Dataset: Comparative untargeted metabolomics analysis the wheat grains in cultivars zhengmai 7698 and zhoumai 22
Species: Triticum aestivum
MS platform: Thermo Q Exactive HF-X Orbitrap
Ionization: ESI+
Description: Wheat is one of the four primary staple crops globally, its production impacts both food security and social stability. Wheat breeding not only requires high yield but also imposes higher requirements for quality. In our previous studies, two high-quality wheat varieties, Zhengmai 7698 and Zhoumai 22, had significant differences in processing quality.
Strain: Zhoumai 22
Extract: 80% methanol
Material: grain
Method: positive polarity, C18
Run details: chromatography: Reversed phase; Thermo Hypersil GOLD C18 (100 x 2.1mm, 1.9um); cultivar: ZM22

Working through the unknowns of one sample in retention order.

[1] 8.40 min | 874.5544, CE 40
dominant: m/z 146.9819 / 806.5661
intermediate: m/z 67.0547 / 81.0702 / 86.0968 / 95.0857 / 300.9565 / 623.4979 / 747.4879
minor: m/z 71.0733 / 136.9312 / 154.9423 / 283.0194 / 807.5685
Low-mass fragments fit 95.0857 C7H11+, 86.0968 C5H12N+, 81.0702 C6H9+, 67.0547 C5H7+. Commonly read as 86.0968 (leucine or isoleucine immonium), though other structures fit. Formula: undetermined. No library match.

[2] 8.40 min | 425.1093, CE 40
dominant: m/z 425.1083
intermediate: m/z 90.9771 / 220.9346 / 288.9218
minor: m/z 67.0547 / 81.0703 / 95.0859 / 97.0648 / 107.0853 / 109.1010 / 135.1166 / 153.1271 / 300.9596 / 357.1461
Low-mass fragments fit 95.0859 C7H11+, 81.0703 C6H9+. Formula: undetermined. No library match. The spectrum may be mixed.

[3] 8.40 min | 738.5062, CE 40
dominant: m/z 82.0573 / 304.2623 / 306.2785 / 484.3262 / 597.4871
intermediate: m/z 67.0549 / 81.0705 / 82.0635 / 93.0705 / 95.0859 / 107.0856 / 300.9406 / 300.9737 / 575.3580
Composition C41H73NO8P+; not identified further. The spectrum may be mixed.

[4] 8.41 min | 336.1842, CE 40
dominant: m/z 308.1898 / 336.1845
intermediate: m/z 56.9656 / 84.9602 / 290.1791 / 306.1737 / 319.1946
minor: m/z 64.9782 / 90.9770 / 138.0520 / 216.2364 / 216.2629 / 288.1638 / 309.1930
Likely calcium adduct ion: CaC17H30NO3+. (p = 0.50)

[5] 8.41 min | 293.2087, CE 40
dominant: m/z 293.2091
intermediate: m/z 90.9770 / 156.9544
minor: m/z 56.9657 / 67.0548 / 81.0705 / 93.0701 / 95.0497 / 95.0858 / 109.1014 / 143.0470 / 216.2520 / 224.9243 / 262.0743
Best ion formula, uncertain: C16H30NaO3+. Another ion of the same compound would help confirm this.

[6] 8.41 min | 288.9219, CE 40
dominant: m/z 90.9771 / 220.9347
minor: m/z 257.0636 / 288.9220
Likely inorganic or metal-containing ion. A better scan would help confirm this. (p = 0.78)

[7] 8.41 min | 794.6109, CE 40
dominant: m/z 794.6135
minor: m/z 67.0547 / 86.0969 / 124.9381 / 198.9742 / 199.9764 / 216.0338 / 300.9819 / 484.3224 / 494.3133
Low-mass fragments fit 86.0969 C5H12N+, 67.0547 C5H7+. Formula: undetermined. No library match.

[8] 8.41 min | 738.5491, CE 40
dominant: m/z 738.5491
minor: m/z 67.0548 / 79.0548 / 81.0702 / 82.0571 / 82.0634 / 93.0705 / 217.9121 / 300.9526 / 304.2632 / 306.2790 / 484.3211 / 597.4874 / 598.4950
Low-mass fragments fit 93.0705 C7H9+, 81.0702 C6H9+, 79.0548 C6H7+, 67.0548 C5H7+. Formula: undetermined. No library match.

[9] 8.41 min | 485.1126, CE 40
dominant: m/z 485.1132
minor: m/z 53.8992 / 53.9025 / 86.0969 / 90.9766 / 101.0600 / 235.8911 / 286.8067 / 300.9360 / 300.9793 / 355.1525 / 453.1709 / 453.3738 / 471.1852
Best ion formula, uncertain: C23H21F3N2NaO3S+. Another ion of the same compound would help confirm this.

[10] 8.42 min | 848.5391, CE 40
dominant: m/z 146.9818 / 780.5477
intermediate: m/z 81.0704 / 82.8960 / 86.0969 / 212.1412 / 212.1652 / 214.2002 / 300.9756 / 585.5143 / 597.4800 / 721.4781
Low-mass fragments fit 86.0969 C5H12N+, 81.0704 C6H9+. Commonly read as 86.0969 (leucine or isoleucine immonium), though other structures fit. Formula: undetermined. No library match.

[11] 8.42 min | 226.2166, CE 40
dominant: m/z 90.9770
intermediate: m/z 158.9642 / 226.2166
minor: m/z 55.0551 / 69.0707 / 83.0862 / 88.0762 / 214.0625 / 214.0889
Composition C14H28NO+; not identified further. A better scan would help confirm this. Some main peaks are unassigned, so the spectrum may be mixed. The spectrum may be mixed.

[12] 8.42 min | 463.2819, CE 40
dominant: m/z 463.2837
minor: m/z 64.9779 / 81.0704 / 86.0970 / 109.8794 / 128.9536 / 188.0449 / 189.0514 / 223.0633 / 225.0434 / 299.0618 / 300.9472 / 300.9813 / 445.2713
Neutral losses: H2O to 445.2713. Low-mass fragments fit 86.0970 C5H12N+, 81.0704 C6H9+. Commonly read as 86.0970 (leucine or isoleucine immonium), though other structures fit. Formula: undetermined. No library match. The spectrum may be mixed.

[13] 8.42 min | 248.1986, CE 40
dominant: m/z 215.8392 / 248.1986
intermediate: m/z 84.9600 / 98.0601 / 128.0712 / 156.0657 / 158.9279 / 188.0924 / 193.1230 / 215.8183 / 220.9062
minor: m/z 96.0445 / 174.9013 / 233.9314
Low-mass fragments fit 98.0601 C5H8NO+. Formula: undetermined. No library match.

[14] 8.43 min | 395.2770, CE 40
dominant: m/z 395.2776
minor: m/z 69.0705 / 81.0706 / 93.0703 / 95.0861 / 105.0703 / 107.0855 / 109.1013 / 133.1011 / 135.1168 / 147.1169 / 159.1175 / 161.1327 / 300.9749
Low-mass fragments fit 161.1327 C12H17+, 159.1175 C12H15+, 147.1169 C11H15+, 135.1168 C10H15+, 133.1011 C10H13+, 109.1013 C8H13+, 107.0855 C8H11+, 105.0703 C8H9+, 95.0861 C7H11+, 93.0703 C7H9+, 81.0706 C6H9+, 69.0705 C5H9+. Formula: undetermined. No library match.

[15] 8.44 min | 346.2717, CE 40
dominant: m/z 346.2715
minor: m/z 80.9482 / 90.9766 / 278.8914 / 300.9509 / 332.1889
Composition C20H37NNaO2+; not identified further. Another ion of the same compound would help confirm this.
